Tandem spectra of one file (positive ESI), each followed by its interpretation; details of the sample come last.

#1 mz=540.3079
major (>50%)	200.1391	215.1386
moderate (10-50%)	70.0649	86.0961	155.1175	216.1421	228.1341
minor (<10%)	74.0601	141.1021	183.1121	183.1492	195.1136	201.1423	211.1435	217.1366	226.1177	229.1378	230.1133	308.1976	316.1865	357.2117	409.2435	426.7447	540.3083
By mass alone: 155.1175 C8H15N2O+, 141.1021 C7H13N2O+, 86.0961 C5H12N+, 70.0649 C4H8N+. Possible markers: 86.0961 (leucine or isoleucine immonium), 70.0649 (proline immonium). tR 5.1 min.

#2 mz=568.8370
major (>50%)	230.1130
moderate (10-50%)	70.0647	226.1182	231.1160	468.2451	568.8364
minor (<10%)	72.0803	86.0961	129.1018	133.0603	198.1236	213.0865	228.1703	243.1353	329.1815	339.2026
By mass alone: 129.1018 C6H13N2O+, 70.0647 C4H8N+. Possible markers: 70.0647 (proline immonium). tR 5.2 min.

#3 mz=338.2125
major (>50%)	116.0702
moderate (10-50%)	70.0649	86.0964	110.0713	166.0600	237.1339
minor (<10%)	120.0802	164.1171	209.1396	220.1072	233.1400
By mass alone: 116.0702 C5H10NO2+, 86.0964 C5H12N+, 70.0649 C4H8N+. Possible markers: 86.0964 (leucine or isoleucine immonium), 70.0649 (proline immonium). tR 5.2 min.

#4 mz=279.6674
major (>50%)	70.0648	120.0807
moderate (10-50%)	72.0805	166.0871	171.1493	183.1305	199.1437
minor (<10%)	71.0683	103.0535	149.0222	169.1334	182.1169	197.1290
By mass alone: 72.0805 C4H10N+, 70.0648 C4H8N+. Possible markers: 70.0648 (proline immonium). tR 5.2 min.

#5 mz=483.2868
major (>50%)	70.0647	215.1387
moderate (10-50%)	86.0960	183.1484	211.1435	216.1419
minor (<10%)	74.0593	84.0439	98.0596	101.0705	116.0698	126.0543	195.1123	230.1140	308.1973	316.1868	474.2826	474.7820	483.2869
By mass alone: 86.0960 C5H12N+, 74.0593 C3H8NO+, 70.0647 C4H8N+. Possible markers: 86.0960 (leucine or isoleucine immonium), 70.0647 (proline immonium). tR 5.2 min.

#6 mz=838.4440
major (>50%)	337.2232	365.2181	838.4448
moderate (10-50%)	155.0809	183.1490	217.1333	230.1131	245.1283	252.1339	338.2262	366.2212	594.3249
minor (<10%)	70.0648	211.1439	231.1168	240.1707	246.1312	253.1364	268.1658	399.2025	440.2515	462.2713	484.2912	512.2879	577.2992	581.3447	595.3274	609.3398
Tentatively CCC(C)C(NC(=O)C1CCCN1C(=O)CNC(=O)C1CCCN1C(=O)C(Cc1ccccc1)NC(=O)C1CCCN1)C(=O)N1CCCC1C(=O)NC(CC(N)=O)C(=O)O or a related isomer (C41H59N9O10, [M+H]+). Confidence 0.51. tR 5.2 min.
Possible structures for C41H59N9O10 [M+H]+ (probability): CCC(C)C(NC(=O)C1CCCN1C(=O)CNC(=O)C1CCCN1C(=O)C(Cc1ccccc1)NC(=O)C1CCCN1)C(=O)N1CCCC1C(=O)NC(CC(N)=O)C(=O)O: 0.51; CC(C)CC(NC(=O)C1CCCN1C(=O)CNC(=O)C1CCCN1C(=O)C(Cc1ccccc1)NC(=O)C1CCCN1)C(=O)N1CCCC1C(=O)NC(CC(N)=O)C(=O)O (in silico): 0.05; not listed: 0.44
Peaks: 70.0648 C4H8N+; 155.0809 C7H11N2O2+; 183.1490 C10H19N2O+; 211.1439 C11H19N2O2+; 217.1333 C13H17N2O+; 230.1131 C9H16N3O4+; 240.1707 C12H22N3O2+; 245.1283 C14H17N2O2+; 252.1339 C12H18N3O3+; 337.2232 C17H29N4O3+; 838.4448 C41H60N9O10+ (precursor)

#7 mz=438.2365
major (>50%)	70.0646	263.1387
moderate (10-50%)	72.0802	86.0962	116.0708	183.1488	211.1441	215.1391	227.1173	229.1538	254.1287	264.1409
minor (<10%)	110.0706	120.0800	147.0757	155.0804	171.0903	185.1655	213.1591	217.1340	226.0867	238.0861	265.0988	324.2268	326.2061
By mass alone: 147.0757 C5H11N2O3+, 120.0800 C8H10N+, 116.0708 C5H10NO2+, 86.0962 C5H12N+, 72.0802 C4H10N+, 70.0646 C4H8N+. Possible markers: 86.0962 (leucine or isoleucine immonium), 70.0646 (proline immonium). tR 5.2 min.

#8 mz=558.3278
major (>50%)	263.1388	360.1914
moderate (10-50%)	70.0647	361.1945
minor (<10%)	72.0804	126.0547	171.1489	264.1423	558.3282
Likely CC(C)C(N)C(=O)NC(C(=O)N1CCCC1C(=O)N1CCCC1C(=O)NC(Cc1ccccc1)C(=O)O)C(C)C or a close isomer (C29H43N5O6, [M+H]+). Likely class: Polypeptides. Confidence 0.79. tR 5.2 min.
Possible structures for C29H43N5O6 [M+H]+ (probability): CC(C)C(N)C(=O)NC(C(=O)N1CCCC1C(=O)N1CCCC1C(=O)NC(Cc1ccccc1)C(=O)O)C(C)C: 0.79; not listed: 0.21
Peaks: 70.0647 C4H8N+; 126.0547 C6H8NO2+; 171.1489 C9H19N2O+; 263.1388 C14H19N2O3+; 360.1914 C19H26N3O4+; 558.3282 C29H44N5O6+ (precursor)

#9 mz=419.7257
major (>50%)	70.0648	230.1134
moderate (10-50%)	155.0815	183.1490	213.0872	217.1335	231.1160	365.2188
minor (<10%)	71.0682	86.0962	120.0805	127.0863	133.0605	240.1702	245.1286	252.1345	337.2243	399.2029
By mass alone: 155.0815 C7H11N2O2+, 127.0863 C6H11N2O+, 70.0648 C4H8N+. Possible markers: 70.0648 (proline immonium). tR 5.3 min.

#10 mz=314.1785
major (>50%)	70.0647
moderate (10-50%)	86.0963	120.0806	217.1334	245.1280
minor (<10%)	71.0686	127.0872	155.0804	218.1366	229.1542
By mass alone: 120.0806 C8H10N+, 86.0963 C5H12N+, 70.0647 C4H8N+. Possible markers: 120.0806 (phenylalanine immonium), 86.0963 (leucine or isoleucine immonium), 70.0647 (proline immonium). Formula candidates: C16H28NO3S+ 0.16. tR 5.4 min.

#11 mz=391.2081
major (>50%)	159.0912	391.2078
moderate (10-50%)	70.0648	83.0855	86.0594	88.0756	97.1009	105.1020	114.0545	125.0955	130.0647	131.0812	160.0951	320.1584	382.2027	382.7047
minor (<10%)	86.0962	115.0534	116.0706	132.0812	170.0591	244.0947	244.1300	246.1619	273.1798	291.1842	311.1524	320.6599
By mass alone: 159.0912 C10H11N2+, 131.0812 C5H11N2O2+, 130.0647 C9H8N+, 116.0706 C5H10NO2+, 115.0534 C9H7+, 114.0545 C5H8NO2+, 105.1020 C4H13N2O+, 97.1009 C7H13+, 88.0756 C4H10NO+, 86.0962 C5H12N+, 86.0594 C4H8NO+, 83.0855 C6H11+, 70.0648 C4H8N+. Possible markers: 159.0912 (tryptophan immonium), 130.0647 (indole methylene), 70.0648 (proline immonium). tR 5.4 min.

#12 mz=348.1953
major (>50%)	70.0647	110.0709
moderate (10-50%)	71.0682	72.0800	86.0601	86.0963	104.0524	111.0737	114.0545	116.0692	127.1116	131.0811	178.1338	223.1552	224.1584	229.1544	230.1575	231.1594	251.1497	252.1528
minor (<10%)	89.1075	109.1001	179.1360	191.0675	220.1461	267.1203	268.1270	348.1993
By mass alone: 131.0811 C5H11N2O2+, 127.1116 C8H15O+, 114.0545 C5H8NO2+, 110.0709 C5H8N3+, 89.1075 C4H13N2+, 86.0963 C5H12N+, 86.0601 C4H8NO+, 72.0800 C4H10N+, 70.0647 C4H8N+. Possible markers: 110.0709 (histidine immonium), 86.0963 (leucine or isoleucine immonium), 70.0647 (proline immonium). tR 5.5 min.

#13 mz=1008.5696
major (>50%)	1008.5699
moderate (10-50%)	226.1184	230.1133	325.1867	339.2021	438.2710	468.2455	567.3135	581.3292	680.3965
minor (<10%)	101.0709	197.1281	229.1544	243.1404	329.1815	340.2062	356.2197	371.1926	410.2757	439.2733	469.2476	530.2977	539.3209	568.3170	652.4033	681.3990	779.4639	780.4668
Tentatively CCC(C)C(NC(=O)C(CCC(=O)O)NC(=O)C(CC(C)C)NC(=O)C(CCC(N)=O)NC(=O)C1CCCN1C(=O)C(N)C(C)C)C(=O)NC(C(=O)N1CCCC1C(=O)NC(CC(N)=O)C(=O)O)C(C)C or a related isomer (C46H77N11O14, [M+H]+). Confidence 0.51. tR 5.6 min.
Possible structures for C46H77N11O14 [M+H]+ (probability): CCC(C)C(NC(=O)C(CCC(=O)O)NC(=O)C(CC(C)C)NC(=O)C(CCC(N)=O)NC(=O)C1CCCN1C(=O)C(N)C(C)C)C(=O)NC(C(=O)N1CCCC1C(=O)NC(CC(N)=O)C(=O)O)C(C)C: 0.26; not listed: 0.74
Peaks: 101.0709 C4H9N2O+; 197.1281 C10H17N2O2+; 226.1184 C10H16N3O3+; 229.1544 C11H21N2O3+; 1008.5699 C46H78N11O14+ (precursor)

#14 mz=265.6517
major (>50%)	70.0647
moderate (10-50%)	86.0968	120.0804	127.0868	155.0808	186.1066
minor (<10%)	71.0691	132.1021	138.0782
Unknown. tR 5.6 min.

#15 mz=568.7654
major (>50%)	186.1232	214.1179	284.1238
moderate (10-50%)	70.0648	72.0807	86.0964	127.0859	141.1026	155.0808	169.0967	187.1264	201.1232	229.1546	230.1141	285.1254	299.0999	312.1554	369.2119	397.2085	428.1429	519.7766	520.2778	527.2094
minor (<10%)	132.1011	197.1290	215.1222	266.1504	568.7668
By mass alone: 169.0967 C8H13N2O2+, 155.0808 C7H11N2O2+, 86.0964 C5H12N+, 72.0807 C4H10N+, 70.0648 C4H8N+. Possible markers: 86.0964 (leucine or isoleucine immonium), 70.0648 (proline immonium). tR 5.6 min.

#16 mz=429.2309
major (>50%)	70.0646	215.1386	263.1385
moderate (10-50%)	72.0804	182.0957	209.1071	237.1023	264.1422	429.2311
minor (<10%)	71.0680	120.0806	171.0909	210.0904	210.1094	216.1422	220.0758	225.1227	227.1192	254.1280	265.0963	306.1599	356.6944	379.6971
By mass alone: 171.0909 C11H11N2+, 72.0804 C4H10N+, 70.0646 C4H8N+. Possible markers: 70.0646 (proline immonium). tR 5.7 min.

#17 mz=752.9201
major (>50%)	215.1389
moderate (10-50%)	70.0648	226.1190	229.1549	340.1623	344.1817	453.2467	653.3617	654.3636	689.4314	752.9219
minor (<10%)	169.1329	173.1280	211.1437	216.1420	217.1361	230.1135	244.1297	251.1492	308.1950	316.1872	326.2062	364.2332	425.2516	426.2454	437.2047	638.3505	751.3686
By mass alone: 169.1329 C9H17N2O+, 70.0648 C4H8N+. Possible markers: 70.0648 (proline immonium). tR 5.8 min.

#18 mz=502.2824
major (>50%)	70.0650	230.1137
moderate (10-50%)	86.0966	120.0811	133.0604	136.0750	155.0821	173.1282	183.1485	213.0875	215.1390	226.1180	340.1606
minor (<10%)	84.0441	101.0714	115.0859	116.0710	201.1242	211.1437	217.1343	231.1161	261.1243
By mass alone: 173.1282 C8H17N2O2+, 120.0811 C8H10N+, 116.0710 C5H10NO2+, 115.0859 C5H11N2O+, 101.0714 C4H9N2O+, 86.0966 C5H12N+, 84.0441 C4H6NO+, 70.0650 C4H8N+. Possible markers: 86.0966 (leucine or isoleucine immonium), 70.0650 (proline immonium). tR 6.0 min.

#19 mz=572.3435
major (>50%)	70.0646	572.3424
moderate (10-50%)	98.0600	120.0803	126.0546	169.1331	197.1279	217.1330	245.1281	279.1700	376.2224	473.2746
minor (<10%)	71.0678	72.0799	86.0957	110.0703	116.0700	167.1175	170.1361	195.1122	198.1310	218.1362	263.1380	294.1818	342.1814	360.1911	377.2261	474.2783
Tentatively CC(C)CC(NC(=O)C(Cc1ccccc1)NC(=O)C1CCCN1C(=O)C1CCCN1C(=O)C(N)C(C)C)C(=O)O or a related isomer (C30H45N5O6, [M+H]+). Likely class: Polypeptides. Confidence 0.62. tR 6.0 min.
Possible structures for C30H45N5O6 [M+H]+ (probability): CC(C)CC(NC(=O)C(Cc1ccccc1)NC(=O)C1CCCN1C(=O)C1CCCN1C(=O)C(N)C(C)C)C(=O)O: 0.62; not listed: 0.38
Peaks: 70.0646 C4H8N+; 72.0799 C4H10N+; 86.0957 C5H12N+; 98.0600 C5H8NO+; 110.0703 C5H8N3+; 116.0700 C5H10NO2+; 120.0803 C8H10N+; 126.0546 C6H8NO2+; 167.1175 C9H15N2O+; 169.1331 C9H17N2O+; 195.1122 C10H15N2O2+; 197.1279 C10H17N2O2+; 217.1330 C13H17N2O+; 245.1281 C14H17N2O2+; 263.1380 C14H19N2O3+; 279.1700 C15H23N2O3+; 360.1911 C19H26N3O4+; 376.2224 C20H30N3O4+; 473.2746 C25H37N4O5+; 572.3424 C30H46N5O6+ (precursor)

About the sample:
Source: Burkholderia cenocepacia
Instrument: impact II
Method: positive mode, impact II
Strain: J2315
Medium: M9 minimal medium
Extract: C18 SPE
Data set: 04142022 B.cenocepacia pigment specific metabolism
